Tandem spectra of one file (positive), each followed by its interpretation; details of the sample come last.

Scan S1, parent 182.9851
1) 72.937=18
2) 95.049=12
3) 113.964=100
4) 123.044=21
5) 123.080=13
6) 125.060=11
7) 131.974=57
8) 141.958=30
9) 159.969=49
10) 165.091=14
Likely iron adduct ion: FeC5H7N2O2+. A better scan would help confirm this. Confidence 0.92. RT = 55 s

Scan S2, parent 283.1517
1) 89.060=15 C4H9O2+
2) 125.096=3
3) 133.086=9 C6H13O3+
4) 169.049=3
5) 215.059=3
6) 225.110=4 C10H18NaO4+
7) 239.149=8
8) 243.031=3
9) 265.142=4
10) 283.151=100 C13H24NaO5+ precursor
Ion formula probably C13H24NaO5+. Confidence 0.59. RT = 55 s

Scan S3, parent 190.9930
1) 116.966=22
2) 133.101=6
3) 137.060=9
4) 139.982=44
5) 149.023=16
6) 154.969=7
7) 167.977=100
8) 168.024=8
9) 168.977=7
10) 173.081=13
Likely inorganic or metal-containing ion. Confidence 0.80. RT = 55 s

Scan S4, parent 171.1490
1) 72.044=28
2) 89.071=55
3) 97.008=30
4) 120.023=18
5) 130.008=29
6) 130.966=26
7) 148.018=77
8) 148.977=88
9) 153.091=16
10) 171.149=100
Ion formula probably C9H19N2O+. A better scan would help confirm this. Much of the strong signal is not assigned to this ion. RT = 57 s

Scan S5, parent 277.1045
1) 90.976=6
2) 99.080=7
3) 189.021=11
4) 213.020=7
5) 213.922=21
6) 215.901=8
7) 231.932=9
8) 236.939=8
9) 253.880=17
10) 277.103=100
Ion formula probably C13H18NaO5+. This spectrum alone may not be enough to confirm it. RT = 57 s

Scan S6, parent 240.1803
1) 89.060=100 C4H9O2+
2) 95.049=20 C6H7O+
3) 99.044=26 C5H7O2+
4) 133.086=40
5) 163.075=17
6) 181.050=26
7) 181.086=25
8) 195.123=69 C8H19O5+
9) 223.095=20
10) 223.133=18
Likely formula C10H22O5 ([M+NH4]+, ion C10H26NO5+). A better scan would help confirm this. Confidence 0.90. RT = 58 s

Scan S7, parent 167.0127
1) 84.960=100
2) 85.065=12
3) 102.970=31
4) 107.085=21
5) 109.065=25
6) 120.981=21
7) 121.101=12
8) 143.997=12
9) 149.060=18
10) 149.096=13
Likely inorganic or metal-containing ion. A better scan would help confirm this. Confidence 0.78. RT = 59 s

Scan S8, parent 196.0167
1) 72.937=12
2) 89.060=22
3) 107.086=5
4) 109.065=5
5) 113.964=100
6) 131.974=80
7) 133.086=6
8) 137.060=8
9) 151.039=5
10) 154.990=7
Likely iron adduct ion: FeC6H10N3O+. Confidence 0.73. RT = 59 s

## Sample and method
Source given for the study: built environment
Instrument: Q Exactive
Study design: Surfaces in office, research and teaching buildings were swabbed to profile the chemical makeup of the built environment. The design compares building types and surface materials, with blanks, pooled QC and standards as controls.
Method: C18 positive ESI Q Exactive Plus
Extract: 50% ethanol
Dataset: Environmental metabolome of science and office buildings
